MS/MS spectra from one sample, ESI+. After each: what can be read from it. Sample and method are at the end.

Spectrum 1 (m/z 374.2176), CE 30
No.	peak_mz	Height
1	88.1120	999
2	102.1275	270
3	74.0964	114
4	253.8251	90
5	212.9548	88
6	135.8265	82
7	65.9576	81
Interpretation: Best ion formula, uncertain: C18H32NO7+. This scan alone may not settle the call. The spectrum may be mixed. tR 1095 s.
Peak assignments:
m/z 74.0964 C4H12N+
m/z 88.1120 C5H14N+
m/z 102.1275 C6H16N+

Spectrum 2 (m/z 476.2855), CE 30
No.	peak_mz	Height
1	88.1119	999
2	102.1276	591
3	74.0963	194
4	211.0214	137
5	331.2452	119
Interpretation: By mass alone: 102.1276 C6H16N+, 88.1119 C5H14N+, 74.0963 C4H12N+. The spectrum may be mixed. tR 1095 s.

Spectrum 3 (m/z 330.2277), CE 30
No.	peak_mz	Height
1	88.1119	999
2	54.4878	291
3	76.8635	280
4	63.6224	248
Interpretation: Best ion formula, uncertain: C17H32NO5+. This scan alone may not settle the call. tR 1095 s.
Peak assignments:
m/z 88.1119 C5H14N+

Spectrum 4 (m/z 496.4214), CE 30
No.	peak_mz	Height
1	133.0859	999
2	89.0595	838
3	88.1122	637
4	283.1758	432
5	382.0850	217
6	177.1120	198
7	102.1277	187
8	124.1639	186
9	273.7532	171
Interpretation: Best ion formula, uncertain: C26H58NO7+. tR 1096 s.

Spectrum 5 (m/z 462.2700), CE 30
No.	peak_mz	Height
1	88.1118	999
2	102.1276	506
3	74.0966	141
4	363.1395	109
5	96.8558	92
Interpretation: By mass alone: 102.1276 C6H16N+, 88.1118 C5H14N+, 74.0966 C4H12N+. The spectrum may be mixed. tR 1096 s.

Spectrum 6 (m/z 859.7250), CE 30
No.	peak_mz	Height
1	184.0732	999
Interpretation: Tentatively the lipid SM 44:1;O3 (C49H99N2O7P, [M+H]+). tR 1096 s.
Peak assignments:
m/z 184.0732 C5H15NO4P+

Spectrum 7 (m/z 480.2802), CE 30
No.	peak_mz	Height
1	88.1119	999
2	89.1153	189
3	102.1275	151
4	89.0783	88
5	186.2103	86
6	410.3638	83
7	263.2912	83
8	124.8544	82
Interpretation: By mass alone: 102.1275 C6H16N+, 88.1119 C5H14N+. Formula candidates: C22H42NO10+, score 0.32. The spectrum may be mixed. tR 1096 s.

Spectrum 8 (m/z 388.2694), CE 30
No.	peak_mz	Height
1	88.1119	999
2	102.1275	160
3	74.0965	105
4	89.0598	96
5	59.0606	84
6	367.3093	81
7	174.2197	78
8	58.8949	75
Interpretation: Best ion formula, uncertain: C20H38NO6+. This scan alone may not settle the call. tR 1096 s.
Peak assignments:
m/z 74.0965 C4H12N+
m/z 88.1119 C5H14N+
m/z 89.0598 C4H9O2+
m/z 102.1275 C6H16N+

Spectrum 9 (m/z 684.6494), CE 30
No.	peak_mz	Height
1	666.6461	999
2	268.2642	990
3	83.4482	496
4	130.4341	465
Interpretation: Composition C42H86NO5+; not identified further. tR 1096 s.

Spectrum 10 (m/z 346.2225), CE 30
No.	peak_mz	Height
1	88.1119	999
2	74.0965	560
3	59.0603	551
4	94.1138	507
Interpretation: Best ion formula, uncertain: C17H32NO6+. This scan alone may not settle the call. tR 1097 s.
Peak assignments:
m/z 74.0965 C4H12N+
m/z 88.1119 C5H14N+

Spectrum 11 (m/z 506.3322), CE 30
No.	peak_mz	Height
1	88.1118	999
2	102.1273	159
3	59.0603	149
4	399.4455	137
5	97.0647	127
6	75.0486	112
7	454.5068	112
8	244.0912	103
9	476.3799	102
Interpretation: By mass alone: 102.1273 C6H16N+, 97.0647 C6H9O+, 88.1118 C5H14N+, 59.0603 C2H7N2+. tR 1097 s.

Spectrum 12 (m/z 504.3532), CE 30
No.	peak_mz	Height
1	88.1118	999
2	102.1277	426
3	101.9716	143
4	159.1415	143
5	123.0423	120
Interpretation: By mass alone: 102.1277 C6H16N+, 88.1118 C5H14N+. tR 1097 s.

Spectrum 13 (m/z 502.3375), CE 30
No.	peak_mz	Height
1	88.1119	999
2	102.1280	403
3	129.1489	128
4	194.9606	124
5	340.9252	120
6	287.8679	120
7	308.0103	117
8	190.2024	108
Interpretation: By mass alone: 102.1280 C6H16N+, 88.1119 C5H14N+. tR 1097 s.

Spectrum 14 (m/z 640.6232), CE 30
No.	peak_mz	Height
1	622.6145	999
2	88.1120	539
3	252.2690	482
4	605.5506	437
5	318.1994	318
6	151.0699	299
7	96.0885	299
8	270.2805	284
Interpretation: Composition C40H82NO4+; not identified further. tR 1097 s.

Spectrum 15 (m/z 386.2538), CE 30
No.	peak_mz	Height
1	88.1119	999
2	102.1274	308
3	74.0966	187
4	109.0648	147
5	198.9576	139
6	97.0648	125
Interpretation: Best ion formula, uncertain: C20H36NO6+. This scan alone may not settle the call. tR 1097 s.
Peak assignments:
m/z 74.0966 C4H12N+
m/z 88.1119 C5H14N+
m/z 97.0648 C6H9O+
m/z 102.1274 C6H16N+
m/z 109.0648 C7H9O+

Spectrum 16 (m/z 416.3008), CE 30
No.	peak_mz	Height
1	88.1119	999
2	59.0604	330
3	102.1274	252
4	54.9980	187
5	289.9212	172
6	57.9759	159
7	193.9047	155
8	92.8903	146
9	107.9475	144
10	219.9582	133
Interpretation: Best ion formula, uncertain: C22H42NO6+. This scan alone may not settle the call. Some main peaks are unassigned, so the spectrum may be mixed. The spectrum may be mixed. tR 1097 s.

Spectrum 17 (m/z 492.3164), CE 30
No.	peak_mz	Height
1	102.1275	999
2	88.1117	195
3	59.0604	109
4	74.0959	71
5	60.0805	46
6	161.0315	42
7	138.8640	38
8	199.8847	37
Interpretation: By mass alone: 102.1275 C6H16N+, 88.1117 C5H14N+, 74.0959 C4H12N+, 59.0604 C2H7N2+. The spectrum may be mixed. tR 1097 s.

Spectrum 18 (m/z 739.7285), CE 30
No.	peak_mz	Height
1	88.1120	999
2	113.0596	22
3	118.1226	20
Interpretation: By mass alone: 88.1120 C5H14N+. Formula candidates: C46H95N2O4+, score 0.63. tR 1098 s.

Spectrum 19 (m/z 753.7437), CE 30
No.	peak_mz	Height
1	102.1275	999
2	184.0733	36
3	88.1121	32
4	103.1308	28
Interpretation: By mass alone: 102.1275 C6H16N+. Formula candidates: C47H97N2O4+, score 0.28. tR 1098 s.

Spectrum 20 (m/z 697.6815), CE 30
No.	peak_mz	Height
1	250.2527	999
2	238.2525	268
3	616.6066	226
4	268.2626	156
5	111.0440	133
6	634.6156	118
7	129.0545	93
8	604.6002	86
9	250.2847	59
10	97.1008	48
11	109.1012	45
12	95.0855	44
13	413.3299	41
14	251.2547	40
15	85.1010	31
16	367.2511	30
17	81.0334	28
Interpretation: Best ion formula, uncertain: C43H89N2O4+. tR 1098 s.
Peak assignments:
m/z 95.0855 C7H11+
m/z 97.1008 C7H13+
m/z 109.1012 C8H13+
m/z 111.0440 C6H7O2+
m/z 129.0545 C6H9O3+
m/z 238.2525 C16H32N+
m/z 250.2527 C17H32N+
m/z 268.2626 C17H34NO+
m/z 604.6002 C40H78NO2+ (C3H11NO2 lost)

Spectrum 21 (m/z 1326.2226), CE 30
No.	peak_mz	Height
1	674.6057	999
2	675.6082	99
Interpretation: Composition C82H162N2NaO8+; not identified further. Another ion of the same compound would help confirm this. Some main peaks are unassigned, so the spectrum may be mixed. tR 1098 s.

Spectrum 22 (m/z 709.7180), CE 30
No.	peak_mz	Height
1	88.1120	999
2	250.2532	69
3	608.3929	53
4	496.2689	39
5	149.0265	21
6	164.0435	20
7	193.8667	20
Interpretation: Formula candidates: C45H93N2O3+, score 0.68. The first would be C45H92N2O3 as [M+H]+. If C45H93N2O3+: peaks explained: 250.2532 C17H32N+, 88.1120 C5H14N+. tR 1098 s.

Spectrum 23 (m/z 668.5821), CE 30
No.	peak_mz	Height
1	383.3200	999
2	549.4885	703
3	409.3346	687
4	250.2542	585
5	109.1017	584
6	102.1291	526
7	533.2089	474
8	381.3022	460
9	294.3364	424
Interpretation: Composition C40H78NO6+; not identified further. This scan alone may not settle the call. The spectrum may be mixed. tR 1098 s.

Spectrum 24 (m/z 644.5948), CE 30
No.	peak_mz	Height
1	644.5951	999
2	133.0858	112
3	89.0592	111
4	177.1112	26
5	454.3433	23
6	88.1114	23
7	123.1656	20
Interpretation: Probably Cer 40:1;O2, C40H79NO3, as [M+Na]+. tR 1098 s.
Peak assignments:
m/z 88.1114 C5H14N+
m/z 644.5951 C40H79NNaO3+ precursor

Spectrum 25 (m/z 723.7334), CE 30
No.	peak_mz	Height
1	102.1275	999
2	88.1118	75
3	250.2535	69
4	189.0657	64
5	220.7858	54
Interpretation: Formula candidates: C46H95N2O3+, score 0.89. The first would be C46H94N2O3 as [M+H]+. If C46H95N2O3+: fragment formulas: 250.2535 C17H32N+, 102.1275 C6H16N+, 88.1118 C5H14N+. tR 1098 s.

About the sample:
Organism or sample type: Caenorhabditis elegans
Instrument: Thermo Orbitrap ID-X Tribrid
Study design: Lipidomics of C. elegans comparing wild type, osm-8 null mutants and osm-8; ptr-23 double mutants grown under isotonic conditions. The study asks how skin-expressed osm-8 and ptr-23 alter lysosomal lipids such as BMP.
Sample metadata: genotype: osm-8(dr170) ptr-23(dr180) double mutant; material: whole worms (day 1 adults); time: day 1 adult; medium: NGM plates with OP50, 51 mM NaCl; method: positive mode lipidomics, C18
Study: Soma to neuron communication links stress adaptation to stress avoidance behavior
